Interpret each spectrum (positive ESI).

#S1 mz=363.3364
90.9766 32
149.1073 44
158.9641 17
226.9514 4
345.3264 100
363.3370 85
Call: C23H43N2O+; most likely C23H42N2O as [M+H]+. No structure assigned. Retention 331 s.
Peaks: m/z 149.1073 C9H13N2+; m/z 345.3264 C23H41N2+ (H2O lost); m/z 363.3370 C23H43N2O+ (precursor)

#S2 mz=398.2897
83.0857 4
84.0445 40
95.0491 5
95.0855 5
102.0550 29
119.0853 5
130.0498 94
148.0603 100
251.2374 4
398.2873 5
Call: Tentatively the lipid FA 17:1 amide of glutamic acid (C22H39NO5, [M+H]+). Retention 330 s.
Peaks: m/z 83.0857 C6H11+; m/z 84.0445 C4H6NO+; m/z 95.0491 C6H7O+; m/z 95.0855 C7H11+; m/z 102.0550 C4H8NO2+; m/z 119.0853 C9H11+; m/z 130.0498 C5H8NO3+; m/z 148.0603 C5H10NO4+; m/z 251.2374 C17H31O+ (C5H9NO4 lost); m/z 398.2873 C22H40NO5+ (precursor)

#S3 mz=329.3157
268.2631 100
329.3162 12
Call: Likely N,N-dimethyl-3-(tetradecanoylamino)propan-1-amine oxide, CCCCCCCCCCCCCC(=O)NCCC[N+](C)(C)[O-] or a close isomer (C19H40N2O2, [M+H]+). Class: Fatty Acyls. Retention 275 s.
Peaks: m/z 268.2631 C17H34NO+ (C2H7NO lost); m/z 329.3162 C19H41N2O2+ (precursor)
Chance of each structure for C19H40N2O2 [M+H]+: N,N-dimethyl-3-(tetradecanoylamino)propan-1-amine oxide, CCCCCCCCCCCCCC(=O)NCCC[N+](C)(C)[O-] (0.71); other (0.29)

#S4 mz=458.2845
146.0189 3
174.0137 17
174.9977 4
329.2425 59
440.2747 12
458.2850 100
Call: Precursor loses H2O to 440.2747, C5H7NO3 to 329.2425. Tentative formulas, best first: C22H40N3O7+ (86% of fragment height). Top candidate: [M+H]+ of C22H39N3O7. Under C22H40N3O7+: main product ions: 440.2747 C22H38N3O6+, 329.2425 C17H33N2O4+, 174.9977 C4H3N2O6+, 174.0137 C4H4N3O5+, 146.0189 C3H4N3O4+. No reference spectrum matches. Retention 370 s.

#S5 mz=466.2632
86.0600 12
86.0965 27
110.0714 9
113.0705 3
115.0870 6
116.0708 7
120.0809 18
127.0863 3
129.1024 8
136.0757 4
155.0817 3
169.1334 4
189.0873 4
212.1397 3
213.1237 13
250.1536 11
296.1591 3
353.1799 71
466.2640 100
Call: Small ions: 169.1334 C9H17N2O+, 136.0757 C8H10NO+, 129.1024 C6H13N2O+, 120.0809 C8H10N+, 116.0708 C5H10NO2+, 115.0870 C5H11N2O+, 86.0965 C5H12N+, 86.0600 C4H8NO+. Often a marker: 120.0809 (phenylalanine immonium), 86.0965 (leucine or isoleucine immonium); isomers are possible. Formula: undetermined. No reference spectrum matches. Retention 133 s.

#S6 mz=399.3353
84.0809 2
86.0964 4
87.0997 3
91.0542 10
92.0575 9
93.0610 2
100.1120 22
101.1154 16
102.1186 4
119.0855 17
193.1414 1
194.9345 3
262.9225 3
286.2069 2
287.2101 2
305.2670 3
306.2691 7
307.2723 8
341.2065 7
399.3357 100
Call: Small ions: 119.0855 C9H11+, 100.1120 C6H14N+, 91.0542 C7H7+, 86.0964 C5H12N+, 84.0809 C5H10N+. Often a marker: 91.0542 (benzyl or tropylium), 86.0964 (leucine or isoleucine immonium); isomers are possible. Formula: undetermined. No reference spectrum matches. Retention 306 s.

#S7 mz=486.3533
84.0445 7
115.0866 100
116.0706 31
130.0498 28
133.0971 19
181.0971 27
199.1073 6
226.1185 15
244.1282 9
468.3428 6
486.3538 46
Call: C25H48N3O6+; most likely C25H47N3O6 as [M+H]+. No structure assigned. Retention 261 s.
Peaks: m/z 84.0445 C4H6NO+; m/z 115.0866 C5H11N2O+; m/z 116.0706 C5H10NO2+; m/z 130.0498 C5H8NO3+; m/z 133.0971 C5H13N2O2+; m/z 181.0971 C9H13N2O2+; m/z 199.1073 C9H15N2O3+; m/z 226.1185 C10H16N3O3+; m/z 244.1282 C10H18N3O4+; m/z 468.3428 C25H46N3O5+ (H2O lost); m/z 486.3538 C25H48N3O6+ (precursor)
Chance of each structure for C25H47N3O6 [M+H]+: CCCCCCCCCCCCCCC(=O)NC(CCCN)C(=O)NC(CCC(=O)O)C(=O)O (in silico) (0.11); other (0.89)

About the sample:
Source: Homo sapiens
Mass spectrometer: Q Exactive
Material: tooth powder
Extract: methanol-water (1:1)
Method: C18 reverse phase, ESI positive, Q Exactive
Clinical group: no disease reported
Study: phase2 1000 teeth
Keywords: Teeth, Stains
MassIVE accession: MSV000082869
